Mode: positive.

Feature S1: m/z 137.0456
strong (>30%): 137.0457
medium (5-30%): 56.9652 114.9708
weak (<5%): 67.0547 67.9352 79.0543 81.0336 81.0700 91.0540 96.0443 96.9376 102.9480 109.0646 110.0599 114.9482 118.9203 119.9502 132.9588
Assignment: Ion C5H5N4O+, likely [M+H]+ of C5H4N4O; structure open. RT 0.8 min.

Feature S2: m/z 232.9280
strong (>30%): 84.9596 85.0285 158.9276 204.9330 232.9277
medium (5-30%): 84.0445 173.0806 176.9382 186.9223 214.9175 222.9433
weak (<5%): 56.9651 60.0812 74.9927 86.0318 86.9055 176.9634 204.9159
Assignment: Reads as inorganic or metal-containing ion. Estimated probability 0.80. RT 0.8 min.

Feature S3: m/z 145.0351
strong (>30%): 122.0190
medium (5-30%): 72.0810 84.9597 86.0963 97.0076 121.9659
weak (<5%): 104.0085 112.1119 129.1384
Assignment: Unknown. RT 0.8 min.

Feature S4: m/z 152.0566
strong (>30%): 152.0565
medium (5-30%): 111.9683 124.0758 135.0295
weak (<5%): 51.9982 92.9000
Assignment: Ion formula probably C5H6N5O+. RT 0.8 min.

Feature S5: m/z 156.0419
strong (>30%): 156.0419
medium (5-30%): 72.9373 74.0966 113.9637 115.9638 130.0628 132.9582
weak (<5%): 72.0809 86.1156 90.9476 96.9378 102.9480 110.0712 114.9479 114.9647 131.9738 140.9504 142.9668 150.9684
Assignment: Reads as inorganic or metal-containing ion. A better scan would help confirm this. Estimated probability 0.78. RT 0.8 min.

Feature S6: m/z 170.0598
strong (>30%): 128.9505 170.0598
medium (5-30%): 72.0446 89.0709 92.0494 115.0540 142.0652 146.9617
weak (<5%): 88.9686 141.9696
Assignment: Tentatively Indoleacrylic acid, O=C(O)C=Cc1c[nH]c2ccccc12 (C11H9NO2, [M+H-H2O]+). RT 0.9 min.

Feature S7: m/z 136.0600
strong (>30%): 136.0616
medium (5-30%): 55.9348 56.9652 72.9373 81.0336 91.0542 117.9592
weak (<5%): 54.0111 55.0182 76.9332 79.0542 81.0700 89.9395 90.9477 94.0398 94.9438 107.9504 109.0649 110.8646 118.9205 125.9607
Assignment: Ion formula probably C4H10NO4+. May be an in-source fragment. RT 0.9 min.

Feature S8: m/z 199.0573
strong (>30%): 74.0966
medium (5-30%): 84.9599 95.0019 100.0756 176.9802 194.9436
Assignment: Unassigned. RT 0.9 min.

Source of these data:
Sample origin: Mus musculus
Instrument: Q Exactive
Preparation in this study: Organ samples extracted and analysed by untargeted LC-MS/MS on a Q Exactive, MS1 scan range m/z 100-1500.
Sample: sex: female; material: thymus
Study: ABX 3D Mouse Plates 22-28
Tags: 3DMouse
Repository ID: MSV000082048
